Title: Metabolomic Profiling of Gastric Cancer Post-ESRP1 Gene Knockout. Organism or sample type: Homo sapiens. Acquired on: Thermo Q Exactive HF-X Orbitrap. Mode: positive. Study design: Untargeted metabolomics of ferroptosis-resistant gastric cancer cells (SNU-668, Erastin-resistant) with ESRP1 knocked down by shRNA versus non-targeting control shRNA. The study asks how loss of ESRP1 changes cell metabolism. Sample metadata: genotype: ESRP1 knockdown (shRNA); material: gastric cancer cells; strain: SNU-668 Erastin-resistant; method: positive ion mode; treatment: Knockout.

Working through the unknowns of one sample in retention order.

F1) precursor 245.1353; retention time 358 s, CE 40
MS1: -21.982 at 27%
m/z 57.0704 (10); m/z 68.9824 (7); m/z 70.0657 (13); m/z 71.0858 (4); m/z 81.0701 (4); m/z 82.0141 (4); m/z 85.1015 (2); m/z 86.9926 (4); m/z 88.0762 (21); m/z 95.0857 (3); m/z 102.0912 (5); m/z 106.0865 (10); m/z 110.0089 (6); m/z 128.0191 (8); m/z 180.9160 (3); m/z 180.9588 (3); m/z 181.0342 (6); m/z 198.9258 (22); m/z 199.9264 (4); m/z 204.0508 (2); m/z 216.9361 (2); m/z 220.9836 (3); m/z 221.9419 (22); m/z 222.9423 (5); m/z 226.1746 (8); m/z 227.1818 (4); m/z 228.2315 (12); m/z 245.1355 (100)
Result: Fragments with one fitting formula: 106.0865 C4H12NO2+, 102.0912 C5H12NO+, 95.0857 C7H11+, 85.1015 C6H13+, 81.0701 C6H9+, 71.0858 C5H11+, 57.0704 C4H9+.

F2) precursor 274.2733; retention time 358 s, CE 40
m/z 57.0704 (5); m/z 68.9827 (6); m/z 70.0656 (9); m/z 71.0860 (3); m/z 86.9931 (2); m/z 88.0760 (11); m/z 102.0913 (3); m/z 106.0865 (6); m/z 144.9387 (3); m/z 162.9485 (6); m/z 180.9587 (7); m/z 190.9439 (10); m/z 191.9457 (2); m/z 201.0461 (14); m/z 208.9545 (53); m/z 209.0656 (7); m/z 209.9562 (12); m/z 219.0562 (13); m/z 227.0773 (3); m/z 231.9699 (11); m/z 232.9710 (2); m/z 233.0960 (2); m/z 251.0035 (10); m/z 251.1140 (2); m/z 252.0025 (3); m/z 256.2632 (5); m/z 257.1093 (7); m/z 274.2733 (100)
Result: Tentative composition C16H36NO2+. Some main peaks are unassigned, so the spectrum may be mixed. The spectrum may be mixed.

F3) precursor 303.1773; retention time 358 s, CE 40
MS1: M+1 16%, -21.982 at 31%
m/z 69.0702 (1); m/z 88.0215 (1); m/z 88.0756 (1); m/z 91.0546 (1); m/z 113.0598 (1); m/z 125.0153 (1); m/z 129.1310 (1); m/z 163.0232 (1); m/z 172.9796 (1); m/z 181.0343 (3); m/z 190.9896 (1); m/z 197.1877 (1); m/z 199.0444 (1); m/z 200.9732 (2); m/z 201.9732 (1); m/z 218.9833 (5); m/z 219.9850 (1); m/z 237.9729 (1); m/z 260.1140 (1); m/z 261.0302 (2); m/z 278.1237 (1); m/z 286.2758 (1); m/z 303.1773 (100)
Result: Tentative composition C13H28NaO6+. Another ion of the same compound would help confirm this.

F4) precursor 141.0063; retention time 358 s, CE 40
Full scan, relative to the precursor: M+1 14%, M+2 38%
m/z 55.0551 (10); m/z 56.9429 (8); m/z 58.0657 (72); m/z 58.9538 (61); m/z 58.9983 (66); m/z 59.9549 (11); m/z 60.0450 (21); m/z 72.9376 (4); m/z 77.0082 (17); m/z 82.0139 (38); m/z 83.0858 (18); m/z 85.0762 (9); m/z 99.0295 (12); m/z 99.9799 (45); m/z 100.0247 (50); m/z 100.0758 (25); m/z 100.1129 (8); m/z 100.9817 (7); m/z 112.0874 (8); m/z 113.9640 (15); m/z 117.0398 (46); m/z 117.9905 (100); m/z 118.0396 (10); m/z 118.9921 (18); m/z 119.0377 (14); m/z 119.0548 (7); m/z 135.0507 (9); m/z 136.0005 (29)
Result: Probably not a sample metabolite as such: magnesium adduct ion, MgC4H6N2Cl+.

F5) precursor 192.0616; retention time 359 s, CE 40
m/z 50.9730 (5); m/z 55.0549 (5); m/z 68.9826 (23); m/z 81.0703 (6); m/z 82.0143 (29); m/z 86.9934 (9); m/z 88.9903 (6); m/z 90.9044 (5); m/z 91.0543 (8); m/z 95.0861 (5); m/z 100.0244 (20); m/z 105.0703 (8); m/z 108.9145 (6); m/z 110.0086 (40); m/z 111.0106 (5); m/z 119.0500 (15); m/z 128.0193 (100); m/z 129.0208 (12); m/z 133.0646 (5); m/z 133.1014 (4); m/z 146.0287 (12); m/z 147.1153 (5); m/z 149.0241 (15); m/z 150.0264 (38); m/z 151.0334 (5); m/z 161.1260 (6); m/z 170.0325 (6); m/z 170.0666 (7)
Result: Fragments with one fitting formula: 91.0543 C7H7+, 81.0703 C6H9+.

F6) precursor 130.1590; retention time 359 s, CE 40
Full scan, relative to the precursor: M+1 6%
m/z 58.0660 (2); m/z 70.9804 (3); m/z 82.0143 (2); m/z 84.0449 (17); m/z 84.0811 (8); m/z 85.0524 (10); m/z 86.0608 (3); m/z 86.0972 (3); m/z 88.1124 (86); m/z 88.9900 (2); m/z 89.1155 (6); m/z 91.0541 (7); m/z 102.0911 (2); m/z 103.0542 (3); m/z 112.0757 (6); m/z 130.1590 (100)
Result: The ion is C8H20N+. Likely class: Organonitrogen compounds. A better scan would help confirm this.
Annotated peaks: 86.0972: C5H12N+ | 88.1124: C5H14N+ | 130.1590: C8H20N+ precursor

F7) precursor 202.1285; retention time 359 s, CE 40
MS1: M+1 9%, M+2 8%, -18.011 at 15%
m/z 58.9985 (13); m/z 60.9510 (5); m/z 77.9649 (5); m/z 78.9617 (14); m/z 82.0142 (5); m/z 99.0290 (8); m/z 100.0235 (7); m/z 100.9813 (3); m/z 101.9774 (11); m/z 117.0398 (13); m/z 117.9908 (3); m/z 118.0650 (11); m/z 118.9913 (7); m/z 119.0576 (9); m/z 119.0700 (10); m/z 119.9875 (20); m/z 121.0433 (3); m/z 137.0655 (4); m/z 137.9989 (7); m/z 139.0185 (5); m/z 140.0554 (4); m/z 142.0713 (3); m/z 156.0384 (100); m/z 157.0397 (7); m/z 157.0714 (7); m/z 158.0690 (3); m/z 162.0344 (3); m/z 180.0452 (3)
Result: No confident match or formula.

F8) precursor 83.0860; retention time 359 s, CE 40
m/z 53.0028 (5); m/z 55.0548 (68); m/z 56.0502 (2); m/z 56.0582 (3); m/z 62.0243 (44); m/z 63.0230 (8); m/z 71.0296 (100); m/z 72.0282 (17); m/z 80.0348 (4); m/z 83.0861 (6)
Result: Precursor loses C2H4 to 55.0548. Fragments with one fitting formula: 55.0548 C4H7+. The spectrum may be mixed.

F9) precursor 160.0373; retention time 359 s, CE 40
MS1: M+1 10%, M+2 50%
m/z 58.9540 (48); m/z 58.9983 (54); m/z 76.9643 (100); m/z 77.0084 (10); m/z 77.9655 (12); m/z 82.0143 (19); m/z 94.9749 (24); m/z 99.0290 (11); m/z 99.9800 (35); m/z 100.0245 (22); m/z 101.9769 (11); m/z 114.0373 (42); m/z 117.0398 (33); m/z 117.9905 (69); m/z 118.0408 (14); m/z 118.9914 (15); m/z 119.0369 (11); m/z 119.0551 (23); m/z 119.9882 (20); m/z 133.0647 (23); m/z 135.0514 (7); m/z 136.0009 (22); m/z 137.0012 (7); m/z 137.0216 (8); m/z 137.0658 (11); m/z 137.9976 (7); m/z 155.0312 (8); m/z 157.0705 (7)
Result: Probably not a sample metabolite as such: magnesium adduct ion, MgC5H11NOCl+.

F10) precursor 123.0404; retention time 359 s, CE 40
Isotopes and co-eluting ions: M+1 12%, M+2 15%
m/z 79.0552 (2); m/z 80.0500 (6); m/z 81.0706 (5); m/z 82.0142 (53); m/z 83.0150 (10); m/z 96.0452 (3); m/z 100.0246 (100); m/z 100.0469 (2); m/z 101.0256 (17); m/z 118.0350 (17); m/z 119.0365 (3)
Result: Probably not a sample metabolite as such: magnesium adduct ion, MgC4H7N2O+.

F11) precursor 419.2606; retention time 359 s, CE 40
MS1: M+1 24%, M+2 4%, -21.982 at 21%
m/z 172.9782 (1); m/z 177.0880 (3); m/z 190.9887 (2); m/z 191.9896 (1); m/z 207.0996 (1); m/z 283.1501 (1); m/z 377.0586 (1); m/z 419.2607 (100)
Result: The ion is C19H40NaO8+. Another ion of the same compound would help confirm this.

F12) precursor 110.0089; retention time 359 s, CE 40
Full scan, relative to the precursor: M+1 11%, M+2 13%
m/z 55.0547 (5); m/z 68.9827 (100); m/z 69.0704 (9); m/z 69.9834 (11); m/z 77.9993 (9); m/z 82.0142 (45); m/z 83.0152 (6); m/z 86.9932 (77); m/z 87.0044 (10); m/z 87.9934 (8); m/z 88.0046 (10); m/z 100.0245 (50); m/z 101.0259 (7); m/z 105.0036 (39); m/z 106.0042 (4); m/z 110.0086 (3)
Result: Probably not a sample metabolite as such: magnesium adduct ion, MgC3H4NO2+.

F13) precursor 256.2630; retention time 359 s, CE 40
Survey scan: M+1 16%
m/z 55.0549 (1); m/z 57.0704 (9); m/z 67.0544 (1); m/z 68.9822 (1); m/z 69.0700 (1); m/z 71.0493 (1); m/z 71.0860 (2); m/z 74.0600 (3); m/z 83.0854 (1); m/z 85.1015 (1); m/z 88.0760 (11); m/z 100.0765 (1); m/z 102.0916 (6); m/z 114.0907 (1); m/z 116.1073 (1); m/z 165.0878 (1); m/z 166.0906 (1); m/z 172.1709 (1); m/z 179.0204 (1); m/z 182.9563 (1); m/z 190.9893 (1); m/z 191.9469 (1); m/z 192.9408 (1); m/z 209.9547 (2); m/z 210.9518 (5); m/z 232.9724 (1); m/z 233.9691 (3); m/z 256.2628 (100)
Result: [M+H]+ of C16H33NO; probably Palmitamide, CCCCCCCCCCCCCCCC(N)=O or a near isomer. Likely class: Fatty Acyls.
Structure candidates for C16H33NO [M+H]+, most likely first: Palmitamide, CCCCCCCCCCCCCCCC(N)=O: 47% | other: 53%
Annotated peaks: 55.0549: C4H7+ | 57.0704: C4H9+ | 67.0544: C5H7+ | 69.0700: C5H9+ | 71.0493: C4H7O+ | 71.0860: C5H11+ | 74.0600: C3H8NO+ | 83.0854: C6H11+ | 85.1015: C6H13+ | 88.0760: C4H10NO+ | 100.0765: C5H10NO+ | 102.0916: C5H12NO+ | 114.0907: C6H12NO+ | 116.1073: C6H14NO+ | 256.2628: C16H34NO+ precursor

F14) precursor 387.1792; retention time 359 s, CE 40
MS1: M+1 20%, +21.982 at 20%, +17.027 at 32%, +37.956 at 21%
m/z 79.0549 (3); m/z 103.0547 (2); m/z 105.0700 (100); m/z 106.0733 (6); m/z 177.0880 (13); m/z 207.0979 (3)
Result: Tentatively Cc1ccc(C2OC3COC(c4ccc(C)cc4)OC3C(C(O)CO)O2)cc1 (C22H26O6, [M+H]+).
Structure candidates for C22H26O6 [M+H]+, most likely first: Cc1ccc(C2OC3COC(c4ccc(C)cc4)OC3C(C(O)CO)O2)cc1: 59% | other: 41%
Annotated peaks: 105.0700: C8H9+

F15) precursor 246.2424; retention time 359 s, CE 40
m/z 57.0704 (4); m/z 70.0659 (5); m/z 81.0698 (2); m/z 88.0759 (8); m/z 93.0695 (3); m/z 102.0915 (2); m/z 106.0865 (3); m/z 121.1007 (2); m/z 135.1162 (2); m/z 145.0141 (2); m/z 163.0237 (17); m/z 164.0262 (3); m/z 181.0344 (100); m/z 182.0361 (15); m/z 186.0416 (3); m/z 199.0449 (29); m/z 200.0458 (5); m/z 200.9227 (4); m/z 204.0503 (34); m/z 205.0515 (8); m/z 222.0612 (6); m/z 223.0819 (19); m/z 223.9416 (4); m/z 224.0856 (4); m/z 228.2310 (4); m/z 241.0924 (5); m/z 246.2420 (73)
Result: The ion is C14H32NO2+. Some main peaks are unassigned, so the spectrum may be mixed. The spectrum may be mixed.

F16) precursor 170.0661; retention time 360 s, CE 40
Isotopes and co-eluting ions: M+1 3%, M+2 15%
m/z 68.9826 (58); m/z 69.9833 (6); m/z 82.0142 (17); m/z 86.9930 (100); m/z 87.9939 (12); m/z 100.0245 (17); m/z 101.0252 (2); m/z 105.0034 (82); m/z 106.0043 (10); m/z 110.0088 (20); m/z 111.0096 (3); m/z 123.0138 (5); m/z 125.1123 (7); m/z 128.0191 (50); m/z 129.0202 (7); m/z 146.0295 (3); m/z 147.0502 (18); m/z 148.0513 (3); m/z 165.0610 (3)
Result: Probably not a sample metabolite as such: magnesium adduct ion, MgC6H12NO3+.

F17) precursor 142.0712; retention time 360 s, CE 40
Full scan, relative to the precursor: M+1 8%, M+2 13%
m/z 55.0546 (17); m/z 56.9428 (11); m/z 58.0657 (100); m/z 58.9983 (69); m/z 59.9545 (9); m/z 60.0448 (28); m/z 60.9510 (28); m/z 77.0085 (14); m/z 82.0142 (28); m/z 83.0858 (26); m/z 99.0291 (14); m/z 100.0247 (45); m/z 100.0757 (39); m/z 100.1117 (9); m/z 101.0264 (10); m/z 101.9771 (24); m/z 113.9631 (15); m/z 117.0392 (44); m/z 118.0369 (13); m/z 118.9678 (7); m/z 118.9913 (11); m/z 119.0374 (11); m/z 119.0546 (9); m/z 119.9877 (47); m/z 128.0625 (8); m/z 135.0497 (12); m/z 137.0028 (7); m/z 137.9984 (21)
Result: Precursor loses C3H6 to 100.0247.

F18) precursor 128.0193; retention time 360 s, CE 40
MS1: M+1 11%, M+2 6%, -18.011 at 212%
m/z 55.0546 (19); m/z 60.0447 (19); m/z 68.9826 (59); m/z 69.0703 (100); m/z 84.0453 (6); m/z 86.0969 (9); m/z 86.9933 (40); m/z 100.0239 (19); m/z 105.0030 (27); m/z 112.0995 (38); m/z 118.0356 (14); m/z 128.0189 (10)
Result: Probably not a sample metabolite as such: magnesium adduct ion, MgC3H6NO3+.

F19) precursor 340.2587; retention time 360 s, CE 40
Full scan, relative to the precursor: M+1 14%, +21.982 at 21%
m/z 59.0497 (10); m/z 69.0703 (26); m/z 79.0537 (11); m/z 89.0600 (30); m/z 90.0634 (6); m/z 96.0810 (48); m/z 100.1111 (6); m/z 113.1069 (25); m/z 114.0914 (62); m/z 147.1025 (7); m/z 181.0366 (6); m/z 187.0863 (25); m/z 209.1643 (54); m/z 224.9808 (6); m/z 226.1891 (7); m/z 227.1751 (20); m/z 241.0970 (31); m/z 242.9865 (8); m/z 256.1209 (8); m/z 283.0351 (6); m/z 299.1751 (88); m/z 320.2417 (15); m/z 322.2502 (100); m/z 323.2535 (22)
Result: Precursor loses H2O to 322.2502. Fragments with one fitting formula: 114.0914 C6H12NO+, 113.1069 C6H13N2+, 96.0810 C6H10N+, 89.0600 C4H9O2+, 79.0537 C6H7+, 69.0703 C5H9+, 59.0497 C3H7O+. Possible markers: 89.0600 (polyethylene glycol unit).
